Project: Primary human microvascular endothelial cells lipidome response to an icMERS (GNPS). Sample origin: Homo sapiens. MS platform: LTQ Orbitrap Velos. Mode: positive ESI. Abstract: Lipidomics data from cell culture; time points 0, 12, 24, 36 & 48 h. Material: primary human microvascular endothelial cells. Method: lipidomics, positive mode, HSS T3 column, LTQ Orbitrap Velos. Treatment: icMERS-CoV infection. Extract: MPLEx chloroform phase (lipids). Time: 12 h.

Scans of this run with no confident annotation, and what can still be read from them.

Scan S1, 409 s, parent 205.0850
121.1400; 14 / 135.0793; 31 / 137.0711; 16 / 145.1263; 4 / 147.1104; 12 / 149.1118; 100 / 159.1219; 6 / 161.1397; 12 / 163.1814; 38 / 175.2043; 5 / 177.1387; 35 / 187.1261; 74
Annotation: Best ion formula, uncertain: C12H13O3+. A better scan would help confirm this. Much of the strong signal is not assigned to this ion.

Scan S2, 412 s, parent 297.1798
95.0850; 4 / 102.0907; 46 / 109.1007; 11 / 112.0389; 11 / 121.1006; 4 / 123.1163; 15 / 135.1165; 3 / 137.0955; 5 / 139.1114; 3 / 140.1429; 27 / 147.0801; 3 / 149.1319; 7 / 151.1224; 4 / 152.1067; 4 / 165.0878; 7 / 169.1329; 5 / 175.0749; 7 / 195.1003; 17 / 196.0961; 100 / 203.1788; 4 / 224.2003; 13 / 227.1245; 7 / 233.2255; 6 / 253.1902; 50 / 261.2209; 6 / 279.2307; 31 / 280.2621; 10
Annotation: C15H25N2O4+; most likely C15H24N2O4 as [M+H]+. No structure assigned. A better scan would help confirm this.
Peak formulas, by exact mass: 253.1902 = C14H25N2O2+ (loss of CO2) | 196.0961 = C10H14NO3+ | 195.1003 = C11H15O3+ | 169.1329 = C9H17N2O+ | 152.1067 = C9H14NO+ | 151.1224 = C9H15N2+ | 149.1319 = C11H17+ | 140.1429 = C9H18N+ | 137.0955 = C9H13O+ | 123.1163 = C9H15+ | 112.0389 = C5H6NO2+ | 109.1007 = C8H13+ | 102.0907 = C5H12NO+

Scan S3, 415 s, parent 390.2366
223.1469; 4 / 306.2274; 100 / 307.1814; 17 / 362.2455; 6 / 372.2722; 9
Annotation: Best ion formula, uncertain: C21H32N3O4+. A better scan would help confirm this.

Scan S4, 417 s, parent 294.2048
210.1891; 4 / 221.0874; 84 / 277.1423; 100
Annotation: Best ion formula, uncertain: C17H28NO3+. Much of the strong signal is not assigned to this ion.

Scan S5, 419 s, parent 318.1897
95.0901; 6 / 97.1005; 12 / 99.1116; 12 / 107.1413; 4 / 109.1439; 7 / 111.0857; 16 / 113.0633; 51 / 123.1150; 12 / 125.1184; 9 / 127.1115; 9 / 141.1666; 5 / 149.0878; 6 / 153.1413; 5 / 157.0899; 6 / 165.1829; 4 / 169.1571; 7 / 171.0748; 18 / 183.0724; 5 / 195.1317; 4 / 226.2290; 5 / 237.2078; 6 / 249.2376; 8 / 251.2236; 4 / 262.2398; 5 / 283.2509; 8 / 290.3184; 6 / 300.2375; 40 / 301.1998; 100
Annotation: Small ions: 127.1115 C8H15O+, 97.1005 C7H13+. No confident formula. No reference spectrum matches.

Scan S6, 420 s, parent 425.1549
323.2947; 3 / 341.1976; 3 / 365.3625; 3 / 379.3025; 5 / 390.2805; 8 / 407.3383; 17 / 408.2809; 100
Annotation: Best ion formula, uncertain: C22H26NaO7+. Much of the strong signal is not assigned to this ion.

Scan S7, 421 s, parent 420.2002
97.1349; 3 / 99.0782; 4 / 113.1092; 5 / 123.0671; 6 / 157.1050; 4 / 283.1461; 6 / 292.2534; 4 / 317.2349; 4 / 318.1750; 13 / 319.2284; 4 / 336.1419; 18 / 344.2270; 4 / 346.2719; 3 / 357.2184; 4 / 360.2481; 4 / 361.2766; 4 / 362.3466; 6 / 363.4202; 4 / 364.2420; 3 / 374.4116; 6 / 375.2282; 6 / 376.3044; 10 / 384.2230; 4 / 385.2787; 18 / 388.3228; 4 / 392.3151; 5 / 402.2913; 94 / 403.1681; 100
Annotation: Best ion formula, uncertain: C22H30NO7+.

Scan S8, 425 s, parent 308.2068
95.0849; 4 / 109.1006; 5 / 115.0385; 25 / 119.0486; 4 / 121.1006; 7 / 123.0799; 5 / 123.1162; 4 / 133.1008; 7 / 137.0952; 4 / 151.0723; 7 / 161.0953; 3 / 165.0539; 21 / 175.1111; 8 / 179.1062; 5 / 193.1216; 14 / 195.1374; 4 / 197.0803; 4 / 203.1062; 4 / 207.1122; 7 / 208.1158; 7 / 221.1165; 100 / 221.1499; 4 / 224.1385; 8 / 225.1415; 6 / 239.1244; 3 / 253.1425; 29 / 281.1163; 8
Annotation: No confident formula. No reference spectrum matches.
